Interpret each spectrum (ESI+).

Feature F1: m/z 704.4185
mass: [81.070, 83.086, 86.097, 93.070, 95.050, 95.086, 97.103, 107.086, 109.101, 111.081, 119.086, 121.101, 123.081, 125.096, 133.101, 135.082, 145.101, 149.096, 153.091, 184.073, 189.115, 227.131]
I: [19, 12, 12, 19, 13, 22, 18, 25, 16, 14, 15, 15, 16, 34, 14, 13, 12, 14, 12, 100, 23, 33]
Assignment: Low-mass fragments fit 145.101 C11H13+, 119.086 C9H11+, 111.081 C7H11O+, 109.101 C8H13+, 107.086 C8H11+, 95.086 C7H11+, 95.050 C6H7O+, 93.070 C7H9+, 86.097 C5H12N+, 83.086 C6H11+, 81.070 C6H9+. It comes off at 4.9 min.

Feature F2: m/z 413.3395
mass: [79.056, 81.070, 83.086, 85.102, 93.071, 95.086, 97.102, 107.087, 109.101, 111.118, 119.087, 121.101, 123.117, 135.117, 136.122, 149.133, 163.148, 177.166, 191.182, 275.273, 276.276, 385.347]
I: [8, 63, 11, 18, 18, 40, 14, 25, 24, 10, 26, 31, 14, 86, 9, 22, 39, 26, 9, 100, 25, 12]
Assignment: Losses from the precursor: CO to 385.347. Low-mass fragments fit 163.148 C12H19+, 149.133 C11H17+, 135.117 C10H15+, 123.117 C9H15+, 109.101 C8H13+, 97.102 C7H13+, 95.086 C7H11+, 85.102 C6H13+, 83.086 C6H11+, 81.070 C6H9+. Formula candidates: C28H45O2+ (71% of fragment height). It comes off at 6.0 min.

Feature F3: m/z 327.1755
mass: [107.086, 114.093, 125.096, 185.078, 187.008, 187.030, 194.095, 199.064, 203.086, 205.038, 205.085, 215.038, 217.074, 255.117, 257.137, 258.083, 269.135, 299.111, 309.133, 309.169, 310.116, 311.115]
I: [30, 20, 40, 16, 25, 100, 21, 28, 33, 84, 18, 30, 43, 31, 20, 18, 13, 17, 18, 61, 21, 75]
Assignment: Low-mass fragments fit 107.086 C8H11+. It comes off at 1.0 min.

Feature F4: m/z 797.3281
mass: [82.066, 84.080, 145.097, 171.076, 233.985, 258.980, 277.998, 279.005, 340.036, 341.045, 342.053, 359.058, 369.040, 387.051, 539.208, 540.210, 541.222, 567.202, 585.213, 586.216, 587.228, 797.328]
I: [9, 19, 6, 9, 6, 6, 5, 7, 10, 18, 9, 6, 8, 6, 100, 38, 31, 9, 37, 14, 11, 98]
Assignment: Low-mass fragments fit 171.076 C7H11N2O3+, 145.097 C6H13N2O2+, 84.080 C5H10N+, 82.066 C5H8N+. It comes off at 5.5 min.

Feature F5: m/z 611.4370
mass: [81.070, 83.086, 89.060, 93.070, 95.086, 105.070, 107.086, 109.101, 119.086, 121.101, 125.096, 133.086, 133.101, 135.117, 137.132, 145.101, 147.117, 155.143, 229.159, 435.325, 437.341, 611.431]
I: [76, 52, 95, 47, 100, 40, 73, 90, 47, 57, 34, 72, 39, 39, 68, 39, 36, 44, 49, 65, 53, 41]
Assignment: Best ion formula, uncertain: C31H63O11+. This ion alone may not settle the call. It comes off at 5.6 min.
Peak assignments: 81.070 C6H9+; 83.086 C6H11+; 89.060 C4H9O2+; 93.070 C7H9+; 95.086 C7H11+; 105.070 C8H9+; 107.086 C8H11+; 109.101 C8H13+; 119.086 C9H11+; 135.117 C10H15+; 137.132 C10H17+; 145.101 C11H13+; 147.117 C11H15+; 155.143 C10H19O+; 229.159 C16H21O+; 611.431 C31H63O11+ (precursor)

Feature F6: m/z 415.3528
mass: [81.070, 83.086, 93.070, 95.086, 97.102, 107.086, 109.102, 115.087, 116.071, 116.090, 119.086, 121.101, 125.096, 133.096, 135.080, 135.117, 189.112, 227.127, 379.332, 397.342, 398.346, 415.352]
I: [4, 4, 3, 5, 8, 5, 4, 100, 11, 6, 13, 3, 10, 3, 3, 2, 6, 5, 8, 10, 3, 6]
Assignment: C23H47N2O4+; most likely C23H46N2O4 as [M+H]+. No structure assigned. It comes off at 5.1 min.
Peak assignments: 81.070 C6H9+; 95.086 C7H11+; 97.102 C7H13+; 107.086 C8H11+; 115.087 C5H11N2O+; 116.071 C5H10NO2+; 119.086 C9H11+; 189.112 C9H17O4+; 227.127 C12H19O4+ loss of C11H28N2; 379.332 C23H43N2O2+ loss of 2 H2O; 397.342 C23H45N2O3+ loss of H2O; 415.352 C23H47N2O4+ (precursor)
Structure candidates for C23H46N2O4 [M+H]+, most likely first: 3-hydroxyoctadecanoyl ornithine, CCCCCCCCCCCCCCCC(O)CC(=O)NC(CCCN)C(=O)O (11%); something else (89%)

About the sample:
Listed for the study as a whole: Homo sapiens, environmental samples
Mass spectrometer: Orbitrap (Q-Exactive)
Preparation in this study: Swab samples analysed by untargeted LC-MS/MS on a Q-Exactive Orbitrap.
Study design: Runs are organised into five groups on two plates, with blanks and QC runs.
Sample metadata: material: swab
Repository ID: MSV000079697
